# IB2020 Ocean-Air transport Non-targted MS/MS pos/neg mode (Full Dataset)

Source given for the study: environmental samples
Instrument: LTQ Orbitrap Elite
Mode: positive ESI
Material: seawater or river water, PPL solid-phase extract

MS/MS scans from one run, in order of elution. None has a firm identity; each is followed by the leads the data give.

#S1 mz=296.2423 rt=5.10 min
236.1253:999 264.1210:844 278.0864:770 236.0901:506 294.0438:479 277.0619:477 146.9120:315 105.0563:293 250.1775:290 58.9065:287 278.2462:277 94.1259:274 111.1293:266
Composition C14H34NO5+; not identified further. This scan alone may not settle the call.

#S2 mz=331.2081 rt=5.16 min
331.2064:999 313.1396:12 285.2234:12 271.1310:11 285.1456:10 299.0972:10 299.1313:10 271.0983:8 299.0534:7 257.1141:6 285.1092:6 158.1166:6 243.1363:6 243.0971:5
Composition C15H32NaO6+; not identified further. Another ion of the same compound would help confirm this.

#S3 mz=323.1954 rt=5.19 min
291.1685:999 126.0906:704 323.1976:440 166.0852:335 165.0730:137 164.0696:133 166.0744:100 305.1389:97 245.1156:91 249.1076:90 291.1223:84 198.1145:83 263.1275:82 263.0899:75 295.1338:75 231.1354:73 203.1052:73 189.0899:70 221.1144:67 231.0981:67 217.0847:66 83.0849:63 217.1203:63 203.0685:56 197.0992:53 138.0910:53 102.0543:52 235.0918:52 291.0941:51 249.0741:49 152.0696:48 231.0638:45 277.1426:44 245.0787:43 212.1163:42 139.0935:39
Composition C17H27N2O4+; not identified further. This scan alone may not settle the call.
Peaks: 83.0849 = C6H11+ | 102.0543 = C4H8NO2+ | 126.0906 = C7H12NO+ | 138.0910 = C8H12NO+ | 152.0696 = C8H10NO2+ | 164.0696 = C9H10NO2+ | 166.0852 = C9H12NO2+ | 189.0899 = C12H13O2+ | 203.1052 = C13H15O2+ | 217.1203 = C14H17O2+ | 245.1156 = C15H17O3+ | 277.1426 = C16H21O4+ | 291.1685 = C16H23N2O3+ | 323.1976 = precursor

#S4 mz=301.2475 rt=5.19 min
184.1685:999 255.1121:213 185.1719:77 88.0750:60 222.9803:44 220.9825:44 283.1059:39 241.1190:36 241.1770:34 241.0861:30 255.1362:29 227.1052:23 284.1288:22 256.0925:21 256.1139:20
Ion formula probably C16H33N2O3+.
Peaks: 88.0750 = C4H10NO+ | 184.1685 = C11H22NO+

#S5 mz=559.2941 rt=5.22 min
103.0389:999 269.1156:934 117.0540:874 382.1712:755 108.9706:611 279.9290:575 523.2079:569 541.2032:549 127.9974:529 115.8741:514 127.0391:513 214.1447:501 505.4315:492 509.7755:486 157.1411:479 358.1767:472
Ion formula probably C24H47O14+. This scan alone may not settle the call.

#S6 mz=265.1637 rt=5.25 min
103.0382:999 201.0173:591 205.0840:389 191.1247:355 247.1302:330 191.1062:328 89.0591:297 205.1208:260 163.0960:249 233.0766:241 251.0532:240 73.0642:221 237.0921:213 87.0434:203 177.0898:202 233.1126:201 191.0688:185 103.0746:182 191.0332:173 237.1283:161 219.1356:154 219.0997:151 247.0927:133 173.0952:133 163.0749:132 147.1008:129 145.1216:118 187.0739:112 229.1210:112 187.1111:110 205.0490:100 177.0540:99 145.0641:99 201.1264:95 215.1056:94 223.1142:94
Ion formula probably C12H25O6+.

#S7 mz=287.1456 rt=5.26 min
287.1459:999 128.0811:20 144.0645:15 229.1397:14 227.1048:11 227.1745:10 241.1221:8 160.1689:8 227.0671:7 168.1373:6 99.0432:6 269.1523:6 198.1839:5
Composition C12H24NaO6+; not identified further. Another ion of the same compound would help confirm this.

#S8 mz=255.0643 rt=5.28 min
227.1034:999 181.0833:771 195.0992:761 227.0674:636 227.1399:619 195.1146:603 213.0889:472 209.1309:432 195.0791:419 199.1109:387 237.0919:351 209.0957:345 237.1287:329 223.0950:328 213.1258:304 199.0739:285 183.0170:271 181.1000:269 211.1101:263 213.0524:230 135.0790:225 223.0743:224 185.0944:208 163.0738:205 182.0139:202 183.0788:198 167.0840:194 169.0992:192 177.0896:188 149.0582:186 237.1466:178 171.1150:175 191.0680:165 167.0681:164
Probably not a sample metabolite as such: calcium adduct ion, CaC9H15N2O4+.

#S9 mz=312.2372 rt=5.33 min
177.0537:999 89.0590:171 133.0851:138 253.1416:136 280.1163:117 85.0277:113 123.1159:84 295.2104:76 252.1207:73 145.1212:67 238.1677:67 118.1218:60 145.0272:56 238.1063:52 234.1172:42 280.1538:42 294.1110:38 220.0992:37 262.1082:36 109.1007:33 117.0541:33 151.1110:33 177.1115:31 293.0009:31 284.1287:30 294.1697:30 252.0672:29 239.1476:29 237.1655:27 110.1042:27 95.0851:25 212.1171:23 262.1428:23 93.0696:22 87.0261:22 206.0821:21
Ion C14H34NO6+, likely [M+NH4]+ of C14H30O6; structure open.

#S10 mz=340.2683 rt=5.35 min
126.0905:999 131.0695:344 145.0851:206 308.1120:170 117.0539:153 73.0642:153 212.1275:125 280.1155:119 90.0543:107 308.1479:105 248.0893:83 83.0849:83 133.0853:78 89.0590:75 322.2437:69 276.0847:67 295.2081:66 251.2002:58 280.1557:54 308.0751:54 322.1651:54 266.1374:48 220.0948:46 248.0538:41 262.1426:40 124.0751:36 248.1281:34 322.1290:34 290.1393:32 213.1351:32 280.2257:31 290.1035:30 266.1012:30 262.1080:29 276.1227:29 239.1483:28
Composition C16H38NO6+; not identified further. Class: Organooxygen compounds. This scan alone may not settle the call.
Peaks: 73.0642 = C4H9O+ | 83.0849 = C6H11+ | 89.0590 = C4H9O2+ | 117.0539 = C5H9O3+ | 131.0695 = C6H11O3+ | 133.0853 = C6H13O3+ | 145.0851 = C7H13O3+

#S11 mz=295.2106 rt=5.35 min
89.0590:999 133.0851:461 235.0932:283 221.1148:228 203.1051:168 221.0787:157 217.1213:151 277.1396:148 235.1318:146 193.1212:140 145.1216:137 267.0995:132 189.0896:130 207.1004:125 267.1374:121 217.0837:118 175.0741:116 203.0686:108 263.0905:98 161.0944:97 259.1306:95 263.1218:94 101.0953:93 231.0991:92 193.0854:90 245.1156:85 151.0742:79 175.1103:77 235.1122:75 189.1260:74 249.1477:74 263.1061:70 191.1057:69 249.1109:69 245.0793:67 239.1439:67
Tentatively 2-[2-[2-[2-(2-butoxyethoxy)ethoxy]ethoxy]ethoxy]ethanol, CCCCOCCOCCOCCOCCOCCO or a related isomer (C14H30O6, [M+H]+).

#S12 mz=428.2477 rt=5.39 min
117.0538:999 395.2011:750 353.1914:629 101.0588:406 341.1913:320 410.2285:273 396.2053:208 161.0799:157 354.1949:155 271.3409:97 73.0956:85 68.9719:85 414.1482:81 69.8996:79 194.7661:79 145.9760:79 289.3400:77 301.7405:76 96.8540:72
Composition C18H38NO10+; not identified further. This scan alone may not settle the call.

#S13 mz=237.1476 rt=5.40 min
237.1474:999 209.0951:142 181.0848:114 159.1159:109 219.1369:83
Composition C14H21O3+; not identified further.
Peaks: 159.1159 = C12H15+ | 181.0848 = C10H13O3+ | 219.1369 = C14H19O2+ | 237.1474 = precursor

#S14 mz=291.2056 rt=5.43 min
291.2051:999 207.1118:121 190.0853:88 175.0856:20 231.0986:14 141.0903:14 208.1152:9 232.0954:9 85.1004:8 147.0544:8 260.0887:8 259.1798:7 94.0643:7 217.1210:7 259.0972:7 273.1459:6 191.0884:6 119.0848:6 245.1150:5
Ion C17H27N2O2+, likely [M+H]+ of C17H26N2O2; structure open.
Peaks: 85.1004 = C6H13+ | 94.0643 = C6H8N+ | 119.0848 = C9H11+ | 141.0903 = C8H13O2+ | 147.0544 = C8H7N2O+ | 175.0856 = C10H11N2O+ | 190.0853 = C11H12NO2+ | 207.1118 = C11H15N2O2+ | 217.1210 = C14H17O2+ | 259.1798 = C16H23N2O+ | 291.2051 = precursor

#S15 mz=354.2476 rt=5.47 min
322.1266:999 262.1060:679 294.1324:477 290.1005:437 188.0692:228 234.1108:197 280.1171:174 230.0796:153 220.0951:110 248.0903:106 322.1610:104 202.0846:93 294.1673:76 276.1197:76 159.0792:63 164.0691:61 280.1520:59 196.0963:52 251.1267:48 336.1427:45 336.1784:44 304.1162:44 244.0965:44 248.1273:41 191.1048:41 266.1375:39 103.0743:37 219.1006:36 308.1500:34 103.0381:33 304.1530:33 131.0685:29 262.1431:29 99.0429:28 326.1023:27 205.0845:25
Ion formula probably C16H36NO7+. This scan alone may not settle the call. Much of the strong signal is not assigned to this ion.

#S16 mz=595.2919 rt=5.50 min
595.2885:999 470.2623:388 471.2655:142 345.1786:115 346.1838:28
Composition C25H48NaO14+; not identified further. Another ion of the same compound would help confirm this.
